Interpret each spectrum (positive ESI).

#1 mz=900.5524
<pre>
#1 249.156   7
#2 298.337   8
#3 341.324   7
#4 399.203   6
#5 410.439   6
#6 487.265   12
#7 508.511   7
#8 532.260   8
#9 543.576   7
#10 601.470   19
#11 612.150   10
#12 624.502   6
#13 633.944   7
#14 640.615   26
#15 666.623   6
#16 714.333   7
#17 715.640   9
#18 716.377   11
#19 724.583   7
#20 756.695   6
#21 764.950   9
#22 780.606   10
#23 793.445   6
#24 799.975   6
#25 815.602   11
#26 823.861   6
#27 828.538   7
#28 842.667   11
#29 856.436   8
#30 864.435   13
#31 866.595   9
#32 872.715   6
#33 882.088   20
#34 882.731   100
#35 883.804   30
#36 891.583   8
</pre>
The ion is C47H83NO13P+. This ion alone may not settle the call. RT = 23.9 min

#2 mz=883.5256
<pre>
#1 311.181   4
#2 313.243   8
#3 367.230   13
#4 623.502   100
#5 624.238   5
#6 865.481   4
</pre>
Tentative composition C47H80O13P+. RT = 23.9 min

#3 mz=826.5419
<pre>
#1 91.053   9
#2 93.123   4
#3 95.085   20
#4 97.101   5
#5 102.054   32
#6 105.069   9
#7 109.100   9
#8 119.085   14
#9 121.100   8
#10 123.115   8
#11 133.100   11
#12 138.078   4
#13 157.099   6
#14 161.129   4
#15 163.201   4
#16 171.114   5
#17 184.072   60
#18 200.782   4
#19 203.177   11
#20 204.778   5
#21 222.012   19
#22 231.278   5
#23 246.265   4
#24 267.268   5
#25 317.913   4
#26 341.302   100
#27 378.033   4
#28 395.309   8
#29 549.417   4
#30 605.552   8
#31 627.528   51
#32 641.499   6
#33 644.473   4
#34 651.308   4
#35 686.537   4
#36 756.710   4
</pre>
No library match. Formula: undetermined. Low-mass fragments fit 133.100 C10H13+, 123.115 C9H15+, 121.100 C9H13+, 119.085 C9H11+, 109.100 C8H13+, 105.069 C8H9+, 102.054 C4H8NO2+, 97.101 C7H13+, 95.085 C7H11+, 91.053 C7H7+. RT = 23.9 min

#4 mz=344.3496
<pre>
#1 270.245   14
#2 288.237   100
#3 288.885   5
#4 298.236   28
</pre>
Tentative composition C21H46NO2+. A better scan would help confirm this. Much of the strong signal is not assigned to this ion. RT = 24.0 min

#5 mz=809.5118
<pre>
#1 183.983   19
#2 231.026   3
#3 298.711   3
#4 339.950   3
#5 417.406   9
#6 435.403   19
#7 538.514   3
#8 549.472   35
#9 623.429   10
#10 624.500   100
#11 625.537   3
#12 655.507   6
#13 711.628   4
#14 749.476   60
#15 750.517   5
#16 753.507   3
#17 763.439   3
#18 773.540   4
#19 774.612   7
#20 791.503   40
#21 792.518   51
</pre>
Tentative composition C41H78O13P+. A better scan would help confirm this. RT = 24.0 min

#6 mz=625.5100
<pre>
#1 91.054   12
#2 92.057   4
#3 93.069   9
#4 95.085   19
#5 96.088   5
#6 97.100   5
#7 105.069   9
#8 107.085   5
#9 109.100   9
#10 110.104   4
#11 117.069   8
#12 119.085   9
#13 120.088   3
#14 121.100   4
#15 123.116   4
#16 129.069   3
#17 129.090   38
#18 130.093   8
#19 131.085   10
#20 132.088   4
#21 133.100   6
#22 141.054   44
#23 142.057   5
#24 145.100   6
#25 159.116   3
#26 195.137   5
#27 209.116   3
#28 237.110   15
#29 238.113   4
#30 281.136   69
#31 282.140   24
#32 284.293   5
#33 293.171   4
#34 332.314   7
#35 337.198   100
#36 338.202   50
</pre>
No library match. Formula: undetermined. Low-mass fragments fit 145.100 C11H13+, 141.054 C7H9O3+, 133.100 C10H13+, 131.085 C10H11+, 129.090 C7H13O2+, 119.085 C9H11+, 117.069 C9H9+, 109.100 C8H13+, 107.085 C8H11+, 105.069 C8H9+, 95.085 C7H11+, 93.069 C7H9+, 91.054 C7H7+. RT = 24.1 min

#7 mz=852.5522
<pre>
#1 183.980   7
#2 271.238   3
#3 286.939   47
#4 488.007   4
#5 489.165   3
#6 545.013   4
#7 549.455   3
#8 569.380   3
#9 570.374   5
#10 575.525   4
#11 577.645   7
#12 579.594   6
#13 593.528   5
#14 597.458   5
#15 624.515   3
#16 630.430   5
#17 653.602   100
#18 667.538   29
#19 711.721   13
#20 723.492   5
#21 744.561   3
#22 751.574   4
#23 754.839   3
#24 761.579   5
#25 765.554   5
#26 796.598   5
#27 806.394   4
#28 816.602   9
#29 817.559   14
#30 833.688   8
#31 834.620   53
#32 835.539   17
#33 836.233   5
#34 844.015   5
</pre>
Tentative composition C43H83NO13P+. A better scan would help confirm this. RT = 24.1 min

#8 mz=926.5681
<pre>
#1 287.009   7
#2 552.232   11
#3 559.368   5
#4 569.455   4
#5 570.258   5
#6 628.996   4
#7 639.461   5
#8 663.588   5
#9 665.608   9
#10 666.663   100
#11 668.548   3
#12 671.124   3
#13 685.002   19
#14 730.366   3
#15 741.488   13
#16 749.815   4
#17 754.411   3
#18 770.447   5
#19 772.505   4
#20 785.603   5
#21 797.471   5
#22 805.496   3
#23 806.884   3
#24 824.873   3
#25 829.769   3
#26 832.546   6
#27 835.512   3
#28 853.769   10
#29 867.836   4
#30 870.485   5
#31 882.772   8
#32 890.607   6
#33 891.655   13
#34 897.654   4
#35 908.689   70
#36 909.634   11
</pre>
Tentative composition C49H85NO13P+. Much of the strong signal is not assigned to this ion. RT = 24.2 min

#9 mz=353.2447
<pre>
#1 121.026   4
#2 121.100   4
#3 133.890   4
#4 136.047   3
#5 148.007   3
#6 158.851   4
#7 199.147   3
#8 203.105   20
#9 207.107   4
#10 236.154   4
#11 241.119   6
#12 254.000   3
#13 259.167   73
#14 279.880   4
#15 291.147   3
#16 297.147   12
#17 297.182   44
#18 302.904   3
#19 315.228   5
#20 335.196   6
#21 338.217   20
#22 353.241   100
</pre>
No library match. Tentative formulas, best first: C24H33O2+ (44% of fragment height). Under C24H33O2+: fragment formulas: 297.182 C20H25O2+, 259.167 C17H23O2+, 203.105 C13H15O2+, 199.147 C15H19+, 121.100 C9H13+. Neutral losses: C4H8 to 297.182. RT = 24.3 min

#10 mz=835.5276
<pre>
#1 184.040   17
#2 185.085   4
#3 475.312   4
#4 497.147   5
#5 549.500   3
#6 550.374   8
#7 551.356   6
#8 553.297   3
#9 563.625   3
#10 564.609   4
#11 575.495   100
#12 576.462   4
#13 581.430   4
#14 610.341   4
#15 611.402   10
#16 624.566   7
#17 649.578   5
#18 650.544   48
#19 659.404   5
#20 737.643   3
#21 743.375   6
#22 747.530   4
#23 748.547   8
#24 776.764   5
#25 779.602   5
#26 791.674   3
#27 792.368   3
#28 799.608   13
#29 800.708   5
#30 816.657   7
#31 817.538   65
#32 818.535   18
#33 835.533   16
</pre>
Tentative composition C43H80O13P+. A better scan would help confirm this. RT = 24.4 min

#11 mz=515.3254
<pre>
#1 270.277   6
#2 347.138   14 C19H24O4P+ (loss of C12H24)
#3 385.190   10 C23H30O3P+ (loss of C8H18O)
#4 403.200   41 C23H32O4P+ (loss of C8H16)
#5 441.252   51 C27H38O3P+ (loss of C4H10O)
#6 459.262   100 C27H40O4P+ (loss of C4H8)
#7 515.324   7 C31H48O4P+ (precursor)
</pre>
Tentative composition C31H48O4P+. (p = 0.57). RT = 24.4 min

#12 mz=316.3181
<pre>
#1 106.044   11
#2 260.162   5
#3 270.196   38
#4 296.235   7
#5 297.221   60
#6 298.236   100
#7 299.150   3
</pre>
Tentative composition C19H42NO2+. RT = 24.6 min

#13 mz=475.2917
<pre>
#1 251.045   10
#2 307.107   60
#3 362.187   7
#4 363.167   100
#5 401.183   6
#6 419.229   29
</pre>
The ion is C28H44O4P+. A better scan would help confirm this. Much of the strong signal is not assigned to this ion. RT = 24.6 min

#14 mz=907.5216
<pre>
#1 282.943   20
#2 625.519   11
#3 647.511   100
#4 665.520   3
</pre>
Likely formula C47H81O13P ([M+Na]+, ion C47H81NaO13P+). A better scan would help confirm this. (p = 0.74). RT = 24.6 min

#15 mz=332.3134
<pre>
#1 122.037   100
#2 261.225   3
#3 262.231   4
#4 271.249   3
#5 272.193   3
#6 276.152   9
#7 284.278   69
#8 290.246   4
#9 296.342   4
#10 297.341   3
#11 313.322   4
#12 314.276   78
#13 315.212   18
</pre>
Tentative composition C19H42NO3+. A better scan would help confirm this. RT = 24.7 min

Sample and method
Species: Homo sapiens
MS platform: LTQ Orbitrap Velos
Preparation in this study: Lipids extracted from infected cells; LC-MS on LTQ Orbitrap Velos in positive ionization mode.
Sample metadata: strain: 2B4; time: 36 h post-infection; material: cells; treatment: icSARS-CoV delta ORF6 mutant infection; method: lipidomics, positive ionization, LTQ Orbitrap Velos; dose: MOI 5
Dataset: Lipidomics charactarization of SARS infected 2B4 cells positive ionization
